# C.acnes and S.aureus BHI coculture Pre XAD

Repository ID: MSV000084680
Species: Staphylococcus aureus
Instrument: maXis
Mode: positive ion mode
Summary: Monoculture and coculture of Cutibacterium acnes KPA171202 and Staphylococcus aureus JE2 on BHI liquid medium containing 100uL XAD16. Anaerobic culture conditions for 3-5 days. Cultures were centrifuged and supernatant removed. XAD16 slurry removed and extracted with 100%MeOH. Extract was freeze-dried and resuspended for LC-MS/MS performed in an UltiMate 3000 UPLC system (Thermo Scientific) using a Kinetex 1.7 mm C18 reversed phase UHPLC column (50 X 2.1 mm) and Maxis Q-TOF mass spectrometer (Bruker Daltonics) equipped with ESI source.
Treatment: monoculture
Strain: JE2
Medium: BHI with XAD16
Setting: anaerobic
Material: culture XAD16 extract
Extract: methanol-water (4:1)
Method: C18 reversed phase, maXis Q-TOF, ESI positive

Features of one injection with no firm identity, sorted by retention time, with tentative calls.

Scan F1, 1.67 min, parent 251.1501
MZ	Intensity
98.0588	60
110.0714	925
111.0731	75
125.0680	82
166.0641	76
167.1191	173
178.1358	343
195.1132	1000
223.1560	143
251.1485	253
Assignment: Likely formula C12H18N4O2 ([M+H]+, ion C12H19N4O2+). Class: Carboxylic acids and derivatives.
Peak formulas, by exact mass: 110.0714 C5H8N3+ loss of C7H11NO2 | 195.1132 C10H15N2O2+ loss of C2H4N2 | 223.1560 C11H19N4O+ loss of CO | 251.1485 C12H19N4O2+ precursor
Candidates for C12H18N4O2 [M+H]+, with the chance of each: Cyclo(histidyl-leucyl), CC(C)CC1NC(=O)C(Cc2cnc[nH]2)NC1=O: 0.37 | none of these: 0.63

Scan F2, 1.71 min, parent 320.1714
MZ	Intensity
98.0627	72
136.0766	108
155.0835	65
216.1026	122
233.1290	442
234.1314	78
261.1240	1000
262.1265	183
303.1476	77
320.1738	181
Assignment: Tentatively N=C(N)NCCCC1NC(=O)C(Cc2ccc(O)cc2)NC1=O or a related isomer (C15H21N5O3, [M+H]+). This scan alone may not settle the call.
Peak formulas, by exact mass: 136.0766 C8H10NO+ loss of C7H12N4O2 | 216.1026 C13H14NO2+ loss of C2H8N4O | 233.1290 C13H17N2O2+ loss of C2H5N3O | 261.1240 C14H17N2O3+ loss of CH5N3 | 320.1738 C15H22N5O3+ precursor
Candidates for C15H21N5O3 [M+H]+, with the chance of each: N=C(N)NCCCC1NC(=O)C(Cc2ccc(O)cc2)NC1=O: 0.64 | none of these: 0.36

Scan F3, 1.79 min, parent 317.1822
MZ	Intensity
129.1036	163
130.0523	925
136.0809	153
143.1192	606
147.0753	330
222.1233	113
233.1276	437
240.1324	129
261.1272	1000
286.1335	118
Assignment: No formula scored well. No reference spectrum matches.

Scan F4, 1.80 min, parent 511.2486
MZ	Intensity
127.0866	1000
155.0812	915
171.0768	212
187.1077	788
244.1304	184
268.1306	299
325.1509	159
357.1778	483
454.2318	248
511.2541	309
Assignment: Tentatively CC(NC(=O)C1CCCN1C(=O)CNC(=O)C1CC(O)CN1C(=O)C1CCCN1C(=O)CN)C(=O)O or a related isomer (C22H34N6O8, [M+H]+). Class: Polypeptides.
Peak formulas, by exact mass: 127.0866 C6H11N2O+ | 155.0812 C7H11N2O2+ | 171.0768 C7H11N2O3+ | 187.1077 C8H15N2O3+ | 325.1509 C14H21N4O5+ loss of C8H14N2O3 | 357.1778 C15H25N4O6+ loss of C7H10N2O2 | 511.2541 C22H35N6O8+ precursor
Candidates for C22H34N6O8 [M+H]+, with the chance of each: CC(NC(=O)C1CCCN1C(=O)CNC(=O)C1CC(O)CN1C(=O)C1CCCN1C(=O)CN)C(=O)O: 0.57 | none of these: 0.43

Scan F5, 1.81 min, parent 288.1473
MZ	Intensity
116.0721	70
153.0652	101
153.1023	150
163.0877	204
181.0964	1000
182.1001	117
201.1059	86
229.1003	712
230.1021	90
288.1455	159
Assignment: Likely formula C11H21N5O2S ([M+H]+, ion C11H22N5O2S+).
Peak formulas, by exact mass: 153.0652 C7H9N2O2+ loss of C4H13N3S | 153.1023 C8H13N2O+ loss of C3H9N3OS | 181.0964 C9H13N2O2+ loss of C2H9N3S | 201.1059 C9H17N2OS+ loss of C2H5N3O | 229.1003 C10H17N2O2S+ loss of CH5N3 | 288.1455 C11H22N5O2S+ precursor
Candidates for C11H21N5O2S [M+H]+, with the chance of each: CSCCC1NC(=O)C(CCCNC(=N)N)NC1=O (in silico): 0.20 | none of these: 0.80

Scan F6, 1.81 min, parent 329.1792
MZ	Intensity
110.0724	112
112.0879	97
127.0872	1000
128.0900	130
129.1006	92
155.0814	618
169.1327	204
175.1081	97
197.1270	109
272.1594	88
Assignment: Likely formula C14H24N4O5 ([M+H]+, ion C14H25N4O5+). Class: Polypeptides.
Peak formulas, by exact mass: 127.0872 C6H11N2O+ | 155.0814 C7H11N2O2+ loss of C7H14N2O3 | 169.1327 C9H17N2O+ loss of C5H8N2O4 | 175.1081 C7H15N2O3+ loss of C7H10N2O2 | 272.1594 C12H22N3O4+ loss of C2H3NO
Candidates for C14H24N4O5 [M+H]+, with the chance of each: CC(C)C(NC(=O)C1CCCN1C(=O)CN)C(=O)NCC(=O)O (in silico): 0.17 | none of these: 0.83

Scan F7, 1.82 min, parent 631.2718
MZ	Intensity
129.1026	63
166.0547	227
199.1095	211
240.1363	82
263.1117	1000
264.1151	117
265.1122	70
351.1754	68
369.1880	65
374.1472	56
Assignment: Likely formula C26H42N6O10S ([M+H]+, ion C26H43N6O10S+). Class: Polypeptides.
Peak formulas, by exact mass: 129.1026 C6H13N2O+ | 199.1095 C12H13N3+• | 263.1117 C11H19O7+ | 265.1122 C12H17N4OS+
Candidates for C26H42N6O10S [M+H]+, with the chance of each: CS(=O)CCC(NC(=O)C1CCCN1C(=O)C(CCC(=O)O)NC(=O)C(CCCCN)NC(=O)C1CCC(=O)N1)C(=O)O (in silico): 0.23 | none of these: 0.77

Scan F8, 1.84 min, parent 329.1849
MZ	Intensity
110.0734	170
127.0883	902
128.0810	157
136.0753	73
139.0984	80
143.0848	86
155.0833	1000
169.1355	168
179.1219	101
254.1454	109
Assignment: Ion formula probably C19H25N2O3+. The call may need more than this one scan. Much of the strong signal is not assigned to this ion.

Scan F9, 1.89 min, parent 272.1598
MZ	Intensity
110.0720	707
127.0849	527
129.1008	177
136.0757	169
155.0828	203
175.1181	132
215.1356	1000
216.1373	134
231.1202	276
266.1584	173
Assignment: Ion formula C12H22N3O4+; adduct and structure open. This scan alone may not settle the call.

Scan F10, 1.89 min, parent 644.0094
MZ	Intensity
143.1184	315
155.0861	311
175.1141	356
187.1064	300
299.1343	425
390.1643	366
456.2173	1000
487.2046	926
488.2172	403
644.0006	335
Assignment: By mass alone: 155.0861 C12H11+, 143.1184 C7H15N2O+. No formula scored well. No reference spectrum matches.

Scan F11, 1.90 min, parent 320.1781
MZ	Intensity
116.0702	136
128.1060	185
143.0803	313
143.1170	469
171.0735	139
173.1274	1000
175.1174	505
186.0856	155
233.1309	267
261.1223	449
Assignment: By mass alone: 116.0702 C5H10NO2+. No formula scored well. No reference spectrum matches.

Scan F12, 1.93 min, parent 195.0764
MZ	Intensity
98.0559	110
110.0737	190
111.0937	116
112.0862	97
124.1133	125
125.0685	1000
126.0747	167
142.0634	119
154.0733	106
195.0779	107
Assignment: Ion formula C9H11N2O3+; adduct and structure open. This ion alone may not settle the call. Much of the strong signal is not assigned to this ion.

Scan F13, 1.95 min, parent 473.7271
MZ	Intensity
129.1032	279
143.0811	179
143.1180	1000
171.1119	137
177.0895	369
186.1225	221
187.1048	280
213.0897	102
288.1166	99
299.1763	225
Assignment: By mass alone: 143.1180 C7H15N2O+, 143.0811 C6H11N2O2+. No formula scored well. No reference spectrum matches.

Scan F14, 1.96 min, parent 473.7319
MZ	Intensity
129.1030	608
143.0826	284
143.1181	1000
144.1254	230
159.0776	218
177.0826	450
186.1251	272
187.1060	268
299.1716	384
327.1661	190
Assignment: By mass alone: 143.1181 C7H15N2O+, 129.1030 C6H13N2O+. No formula scored well. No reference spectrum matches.

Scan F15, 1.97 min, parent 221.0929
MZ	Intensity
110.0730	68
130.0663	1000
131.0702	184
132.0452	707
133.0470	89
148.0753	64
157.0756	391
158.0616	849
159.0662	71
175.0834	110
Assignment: Ion formula C11H13N2O3+; adduct and structure open. This scan alone may not settle the call.

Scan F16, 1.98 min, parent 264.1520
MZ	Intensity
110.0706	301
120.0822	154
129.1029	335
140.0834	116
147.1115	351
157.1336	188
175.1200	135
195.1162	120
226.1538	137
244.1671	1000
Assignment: By mass alone: 110.0706 C5H8N3+. No formula scored well. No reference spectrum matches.

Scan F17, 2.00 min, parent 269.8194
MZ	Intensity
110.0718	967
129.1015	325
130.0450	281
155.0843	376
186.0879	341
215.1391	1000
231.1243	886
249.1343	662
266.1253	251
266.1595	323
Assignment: No formula scored well. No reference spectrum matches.

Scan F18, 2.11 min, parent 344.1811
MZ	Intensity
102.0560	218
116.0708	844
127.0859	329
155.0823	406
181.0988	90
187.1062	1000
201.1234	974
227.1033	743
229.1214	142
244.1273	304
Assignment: Ion formula probably C15H26N3O6+.
Peak formulas, by exact mass: 116.0708 C5H10NO2+ | 127.0859 C6H11N2O+ | 155.0823 C7H11N2O2+ loss of C8H15NO4 | 201.1234 C9H17N2O3+ loss of C6H9NO3 | 227.1033 C10H15N2O4+ loss of C5H11NO2 | 229.1214 C13H15N3O+•

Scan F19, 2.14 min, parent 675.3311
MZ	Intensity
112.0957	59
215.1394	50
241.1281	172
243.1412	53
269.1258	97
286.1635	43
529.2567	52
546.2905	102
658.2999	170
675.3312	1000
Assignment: Likely formula C27H46N8O12 ([M+H]+, ion C27H47N8O12+). This scan alone may not settle the call.
Peak formulas, by exact mass: 215.1394 C10H19N2O3+ | 241.1281 C9H21O7+ | 529.2567 C17H37N8O11+ loss of C10H10O | 675.3312 C27H47N8O12+ precursor
Candidates for C27H46N8O12 [M+H]+, with the chance of each: CC(C)CC(NC(=O)C(CCC(=O)O)NC(=O)C(N)CCCN=C(N)N)C(=O)NC(CCC(=O)O)C(=O)NC(CCC(=O)O)C(=O)O: 0.12 | CCC(C)C(NC(=O)C(CCC(=O)O)NC(=O)C(N)CCCNC(=N)N)C(=O)NC(CCC(=O)O)C(=O)NC(CCC(=O)O)C(=O)O (in silico): 0.03 | none of these: 0.85

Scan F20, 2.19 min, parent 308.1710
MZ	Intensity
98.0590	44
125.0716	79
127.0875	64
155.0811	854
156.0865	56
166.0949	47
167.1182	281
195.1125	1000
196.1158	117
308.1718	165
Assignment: Ion formula probably C14H22N5O3+. The call may need more than this one scan.
Peak formulas, by exact mass: 125.0716 C6H9N2O+ loss of C8H13N3O2 | 127.0875 C6H11N2O+ loss of C8H11N3O2 | 155.0811 C7H11N2O2+ loss of C7H11N3O | 167.1182 C9H15N2O+ loss of C5H7N3O2 | 195.1125 C10H15N2O2+ loss of C4H7N3O | 308.1718 C14H22N5O3+ precursor

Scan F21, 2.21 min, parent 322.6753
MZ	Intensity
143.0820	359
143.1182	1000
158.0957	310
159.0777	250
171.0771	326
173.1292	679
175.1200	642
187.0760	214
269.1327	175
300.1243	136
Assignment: No formula scored well. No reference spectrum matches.

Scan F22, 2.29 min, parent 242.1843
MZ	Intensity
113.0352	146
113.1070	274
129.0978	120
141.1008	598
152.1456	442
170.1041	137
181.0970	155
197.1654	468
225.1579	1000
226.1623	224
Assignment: Neutral losses: NH3 to 225.1579. By mass alone: 113.1070 C6H13N2+. No formula scored well. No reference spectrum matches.

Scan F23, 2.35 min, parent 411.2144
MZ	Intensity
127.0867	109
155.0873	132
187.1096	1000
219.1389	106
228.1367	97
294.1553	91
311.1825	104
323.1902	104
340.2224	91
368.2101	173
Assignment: Neutral losses: HNCO to 368.2101. By mass alone: 127.0867 C6H11N2O+. No formula scored well. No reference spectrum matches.

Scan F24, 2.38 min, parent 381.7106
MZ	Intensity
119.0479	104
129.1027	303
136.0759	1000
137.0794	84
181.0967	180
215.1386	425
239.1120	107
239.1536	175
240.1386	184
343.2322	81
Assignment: By mass alone: 136.0759 C8H10NO+, 129.1027 C6H13N2O+. No formula scored well. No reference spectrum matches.

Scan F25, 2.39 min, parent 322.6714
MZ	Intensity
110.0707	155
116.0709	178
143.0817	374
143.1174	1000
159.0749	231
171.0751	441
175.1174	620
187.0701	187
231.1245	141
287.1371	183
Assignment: By mass alone: 116.0709 C5H10NO2+, 110.0707 C5H8N3+. No formula scored well. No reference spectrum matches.

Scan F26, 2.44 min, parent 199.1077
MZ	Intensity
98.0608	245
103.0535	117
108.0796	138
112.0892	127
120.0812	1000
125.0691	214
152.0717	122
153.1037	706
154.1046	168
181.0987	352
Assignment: Ion formula C9H15N2O3+; adduct and structure open.

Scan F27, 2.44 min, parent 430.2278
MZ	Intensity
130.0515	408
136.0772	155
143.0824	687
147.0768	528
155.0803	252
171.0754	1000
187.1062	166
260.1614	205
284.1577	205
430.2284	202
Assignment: Likely formula C18H31N5O7 ([M+H]+, ion C18H32N5O7+).
Peak formulas, by exact mass: 143.0824 C6H11N2O2+ | 147.0768 C5H11N2O3+ | 155.0803 C5H9N5O+• | 171.0754 C5H9N5O2+• | 260.1614 C11H22N3O4+ loss of C7H10N2O3 | 430.2284 C18H32N5O7+ precursor

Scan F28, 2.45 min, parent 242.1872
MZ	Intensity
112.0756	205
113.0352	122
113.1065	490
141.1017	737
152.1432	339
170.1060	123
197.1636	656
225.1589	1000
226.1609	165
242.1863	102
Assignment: Likely formula C12H23N3O2 ([M+H]+, ion C12H24N3O2+).
Peak formulas, by exact mass: 112.0756 C6H10NO+ loss of C6H14N2O | 113.0352 C4H5N2O2+ loss of C8H19N | 113.1065 C6H13N2+ loss of C6H11NO2 | 141.1017 C7H13N2O+ loss of C5H11NO | 152.1432 C10H18N+ loss of C2H6N2O2 | 225.1589 C12H21N2O2+ loss of NH3 | 242.1863 C12H24N3O2+ precursor
Candidates for C12H23N3O2 [M+H]+, with the chance of each: 3-(4-aminobutyl)-6-(2-methylpropyl)piperazine-2,5-dione, CC(C)CC1NC(=O)C(CCCCN)NC1=O: 0.25 | 3-(4-aminobutyl)-6-[(2S)-butan-2-yl]piperazine-2,5-dione, CCC(C)C1NC(=O)C(CCCCN)NC1=O (in silico): 0.06 | none of these: 0.69

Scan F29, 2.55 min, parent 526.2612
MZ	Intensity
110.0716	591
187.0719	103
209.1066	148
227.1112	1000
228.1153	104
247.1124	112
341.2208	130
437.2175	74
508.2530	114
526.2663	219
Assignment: Tentatively CC(C)CC(NC(=O)CNC(=O)C(N)CCC(=O)O)C(=O)NC(Cc1cnc[nH]1)C(=O)NC(C)C(=O)O or a related isomer (C22H35N7O8, [M+H]+). Class: Polypeptides.
Peak formulas, by exact mass: 110.0716 C5H8N3+ | 209.1066 C14H13N2+ | 508.2530 C22H34N7O7+ loss of H2O | 526.2663 C22H36N7O8+ precursor
Candidates for C22H35N7O8 [M+H]+, with the chance of each: CC(C)CC(NC(=O)CNC(=O)C(N)CCC(=O)O)C(=O)NC(Cc1cnc[nH]1)C(=O)NC(C)C(=O)O: 0.24 | CCC(C)C(NC(=O)CNC(=O)C(N)CCC(=O)O)C(=O)NC(Cc1cnc[nH]1)C(=O)NC(C)C(=O)O (in silico): 0.03 | none of these: 0.73

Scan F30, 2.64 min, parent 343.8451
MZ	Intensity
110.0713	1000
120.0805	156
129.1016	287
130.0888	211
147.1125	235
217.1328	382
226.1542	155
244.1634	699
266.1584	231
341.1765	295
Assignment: By mass alone: 120.0805 C8H10N+. No formula scored well. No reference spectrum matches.

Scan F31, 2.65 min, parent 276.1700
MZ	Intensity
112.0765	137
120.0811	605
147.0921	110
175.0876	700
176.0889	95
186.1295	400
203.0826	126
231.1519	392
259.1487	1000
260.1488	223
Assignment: By mass alone: 147.0921 C9H11N2+, 120.0811 C8H10N+. No formula scored well. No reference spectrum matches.

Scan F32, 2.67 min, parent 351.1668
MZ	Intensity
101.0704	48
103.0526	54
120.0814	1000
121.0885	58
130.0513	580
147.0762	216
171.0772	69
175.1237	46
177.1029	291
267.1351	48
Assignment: Tentatively Gly-Phe-Gln, NCC(=O)NC(Cc1ccccc1)C(=O)NC(CCC(N)=O)C(=O)O or a related isomer (C16H22N4O5, [M+H]+).
Peak formulas, by exact mass: 101.0704 C4H9N2O+ | 120.0814 C8H10N+ | 147.0762 C5H11N2O3+ | 171.0772 C7H11N2O3+ loss of C9H12N2O2 | 175.1237 C11H15N2+ loss of C5H8N2O5 | 177.1029 C10H13N2O+ loss of C6H10N2O4 | 267.1351 C13H19N2O4+ loss of C3H4N2O
Candidates for C16H22N4O5 [M+H]+, with the chance of each: Gly-Phe-Gln, NCC(=O)NC(Cc1ccccc1)C(=O)NC(CCC(N)=O)C(=O)O: 0.67 | none of these: 0.33

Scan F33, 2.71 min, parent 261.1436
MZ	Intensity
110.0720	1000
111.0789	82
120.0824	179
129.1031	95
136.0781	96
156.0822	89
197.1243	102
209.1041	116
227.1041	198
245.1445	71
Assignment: Likely formula C11H20N2O5 ([M+H]+, ion C11H21N2O5+). Class: Carboxylic acids and derivatives. This scan alone may not settle the call.
Peak formulas, by exact mass: 129.1031 C6H13N2O+ loss of C5H8O4 | 209.1041 C11H15NO3+•

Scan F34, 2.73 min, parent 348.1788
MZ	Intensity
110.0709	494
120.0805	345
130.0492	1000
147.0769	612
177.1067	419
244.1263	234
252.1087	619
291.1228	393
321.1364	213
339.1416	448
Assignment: By mass alone: 130.0492 C5H8NO3+, 120.0805 C8H10N+, 110.0709 C5H8N3+. No formula scored well. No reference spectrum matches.
